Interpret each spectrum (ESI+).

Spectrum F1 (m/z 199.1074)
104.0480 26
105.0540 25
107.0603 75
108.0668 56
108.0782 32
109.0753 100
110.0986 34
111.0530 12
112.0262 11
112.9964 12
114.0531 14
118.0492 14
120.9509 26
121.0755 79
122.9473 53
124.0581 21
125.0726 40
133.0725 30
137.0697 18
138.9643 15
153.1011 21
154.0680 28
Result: Likely formula C9H14N2O3 ([M+H]+, ion C9H15N2O3+). (p = 0.75). tR 131 s.
Possible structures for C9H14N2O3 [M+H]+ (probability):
  19% 2-Methyl-3-(2',3',4'-trihydroxybutyl)pyrazine, Cc1nccnc1CC(O)C(O)CO
  81% not listed
Fragment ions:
  153.1011 C8H13N2O+ (CH2O2 lost)
  137.0697 C7H9N2O+ (C2H6O2 lost)
  121.0755 C7H9N2+ (C2H6O3 lost)
  118.0492 C4H8NO3+ (C5H7N lost)
  112.0262 C4H4N2O2+•
  109.0753 C6H9N2+ (C3H6O3 lost)
  108.0668 C6H8N2+•
  107.0603 C6H7N2+ (C3H8O3 lost)
  105.0540 C4H9O3+ (C5H6N2 lost)

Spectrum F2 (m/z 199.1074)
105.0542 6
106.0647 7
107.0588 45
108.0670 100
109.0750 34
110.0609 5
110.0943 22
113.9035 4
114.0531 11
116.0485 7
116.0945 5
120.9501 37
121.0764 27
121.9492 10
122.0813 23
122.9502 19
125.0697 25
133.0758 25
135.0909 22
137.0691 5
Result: Likely formula C9H14N2O3 ([M+H]+, ion C9H15N2O3+). This scan alone may not settle the call. (p = 0.82). tR 135 s.
Possible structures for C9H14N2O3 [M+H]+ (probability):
  13% 2-Methyl-3-(2',3',4'-trihydroxybutyl)pyrazine, Cc1nccnc1CC(O)C(O)CO
  3% Nc1cc(N)c(OCCO)cc1CO (in silico)
  84% not listed
Fragment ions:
  135.0909 C8H11N2+ (CH2O2 + H2O lost)
  133.0758 C8H9N2+ (CH6O3 lost)
  125.0697 C6H9N2O+ (C3H6O2 lost)
  122.0813 C4H12NO3+ (C5H3N lost)
  121.0764 C7H9N2+ (C2H6O3 lost)
  116.0485 C8H6N+ (CH9NO3 lost)
  109.0750 C6H9N2+ (C3H6O3 lost)
  108.0670 C6H8N2+•
  106.0647 C7H8N+ (C2H7NO3 lost)
  105.0542 C4H9O3+ (C5H6N2 lost)

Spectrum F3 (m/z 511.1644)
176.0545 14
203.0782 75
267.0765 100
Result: Best ion formula, uncertain: C20H32N4NaO6S2+. Likely class: Carboxylic acids and derivatives. (p = 0.88). tR 139 s.
Fragment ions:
  203.0782 C9H12N2NaO2+
  176.0545 C6H10NO5+

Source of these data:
Study organism: Environmental
Instrument: Agilent 6545 LC/Q-TOF
Sample metadata: treatment: Clofazimine; medium: GAM medium
Project: Drug metabolism by the human gut microbiome
Accession: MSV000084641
